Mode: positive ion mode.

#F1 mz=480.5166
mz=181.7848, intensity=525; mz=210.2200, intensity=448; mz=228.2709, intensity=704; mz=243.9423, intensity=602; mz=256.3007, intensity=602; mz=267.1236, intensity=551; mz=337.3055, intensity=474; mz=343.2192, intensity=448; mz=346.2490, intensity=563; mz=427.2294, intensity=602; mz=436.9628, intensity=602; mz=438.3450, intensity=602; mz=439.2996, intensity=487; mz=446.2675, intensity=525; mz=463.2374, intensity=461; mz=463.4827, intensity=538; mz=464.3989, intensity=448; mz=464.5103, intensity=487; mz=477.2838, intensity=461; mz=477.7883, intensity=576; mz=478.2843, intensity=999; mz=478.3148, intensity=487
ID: Tentative composition C32H66NO+. A better scan would help confirm this. Elutes at 677 s.

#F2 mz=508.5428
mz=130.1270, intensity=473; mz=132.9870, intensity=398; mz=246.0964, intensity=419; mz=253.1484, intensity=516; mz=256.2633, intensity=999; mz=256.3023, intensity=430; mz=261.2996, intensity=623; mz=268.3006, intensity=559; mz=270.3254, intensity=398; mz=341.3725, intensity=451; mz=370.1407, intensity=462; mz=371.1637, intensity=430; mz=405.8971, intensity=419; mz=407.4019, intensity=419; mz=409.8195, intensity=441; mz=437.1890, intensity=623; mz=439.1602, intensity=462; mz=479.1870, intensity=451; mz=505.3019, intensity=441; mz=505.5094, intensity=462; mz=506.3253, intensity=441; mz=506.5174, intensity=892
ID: Tentative composition C34H70NO+. A better scan would help confirm this. Elutes at 714 s.

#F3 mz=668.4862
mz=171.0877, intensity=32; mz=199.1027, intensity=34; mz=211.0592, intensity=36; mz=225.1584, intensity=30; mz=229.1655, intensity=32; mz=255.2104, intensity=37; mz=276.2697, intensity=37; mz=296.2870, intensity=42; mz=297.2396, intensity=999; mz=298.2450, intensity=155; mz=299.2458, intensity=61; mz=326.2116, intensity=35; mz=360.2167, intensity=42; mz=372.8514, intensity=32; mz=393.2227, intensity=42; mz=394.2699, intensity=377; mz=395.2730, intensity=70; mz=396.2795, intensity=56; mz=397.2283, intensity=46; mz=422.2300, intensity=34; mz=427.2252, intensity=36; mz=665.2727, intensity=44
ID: Tentative composition C34H71NO9P+. Confidence 0.55. Elutes at 406 s.
Annotated peaks: 297.2396: C18H33O3+ | 394.2699: C19H41NO5P+

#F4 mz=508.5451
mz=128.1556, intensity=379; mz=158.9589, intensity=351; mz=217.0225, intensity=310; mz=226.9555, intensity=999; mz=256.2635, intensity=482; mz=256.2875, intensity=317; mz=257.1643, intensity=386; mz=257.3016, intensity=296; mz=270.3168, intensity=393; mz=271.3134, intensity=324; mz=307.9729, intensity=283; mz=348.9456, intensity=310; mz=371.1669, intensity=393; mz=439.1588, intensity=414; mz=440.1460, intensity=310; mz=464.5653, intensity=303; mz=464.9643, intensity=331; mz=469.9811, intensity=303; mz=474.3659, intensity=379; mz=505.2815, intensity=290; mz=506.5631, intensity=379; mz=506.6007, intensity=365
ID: Tentative composition C34H70NO+. A better scan would help confirm this. Elutes at 747 s.

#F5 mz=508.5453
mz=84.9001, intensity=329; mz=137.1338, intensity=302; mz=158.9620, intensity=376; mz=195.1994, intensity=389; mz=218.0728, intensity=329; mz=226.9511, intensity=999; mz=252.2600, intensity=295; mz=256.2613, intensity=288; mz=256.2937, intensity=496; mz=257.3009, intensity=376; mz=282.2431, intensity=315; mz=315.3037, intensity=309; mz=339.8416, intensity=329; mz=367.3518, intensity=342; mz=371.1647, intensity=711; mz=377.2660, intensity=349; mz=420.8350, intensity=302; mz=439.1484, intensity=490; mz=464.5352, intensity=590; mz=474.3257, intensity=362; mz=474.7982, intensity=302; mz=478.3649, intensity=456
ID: Tentative composition C34H70NO+. A better scan would help confirm this. Elutes at 746 s.

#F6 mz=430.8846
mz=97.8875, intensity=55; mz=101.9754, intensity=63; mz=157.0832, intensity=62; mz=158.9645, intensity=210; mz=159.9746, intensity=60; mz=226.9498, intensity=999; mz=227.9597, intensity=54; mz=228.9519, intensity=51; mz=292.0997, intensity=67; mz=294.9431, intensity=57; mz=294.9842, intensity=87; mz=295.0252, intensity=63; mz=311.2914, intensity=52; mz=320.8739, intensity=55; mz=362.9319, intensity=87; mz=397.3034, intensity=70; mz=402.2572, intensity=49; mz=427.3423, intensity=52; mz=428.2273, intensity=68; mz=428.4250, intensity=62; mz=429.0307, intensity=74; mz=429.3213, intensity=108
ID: Likely inorganic or metal-containing ion. Confidence 0.80. Elutes at 678 s.

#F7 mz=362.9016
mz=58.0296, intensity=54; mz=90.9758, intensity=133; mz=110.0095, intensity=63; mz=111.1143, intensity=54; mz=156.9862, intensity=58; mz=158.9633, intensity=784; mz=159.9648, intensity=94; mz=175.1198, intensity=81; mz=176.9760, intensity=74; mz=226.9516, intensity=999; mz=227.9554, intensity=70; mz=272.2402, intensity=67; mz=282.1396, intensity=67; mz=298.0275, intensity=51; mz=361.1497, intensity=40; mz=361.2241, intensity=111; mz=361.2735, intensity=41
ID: Likely inorganic or metal-containing ion. Confidence 0.80. Elutes at 716 s.

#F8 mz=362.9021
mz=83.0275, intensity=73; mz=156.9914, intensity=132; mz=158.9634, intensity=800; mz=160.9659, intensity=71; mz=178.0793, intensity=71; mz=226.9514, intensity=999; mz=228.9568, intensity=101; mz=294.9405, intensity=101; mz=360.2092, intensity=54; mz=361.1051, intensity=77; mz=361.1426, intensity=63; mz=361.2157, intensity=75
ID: Likely inorganic or metal-containing ion. Confidence 0.80. Elutes at 749 s.

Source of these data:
Organism or sample type: Cyanobacteria
Acquired on: maXis
Preparation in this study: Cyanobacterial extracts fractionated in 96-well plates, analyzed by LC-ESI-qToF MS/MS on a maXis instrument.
Sample: method: LC-ESI-qToF MS/MS, maXis
Data set: Cyanobacteria
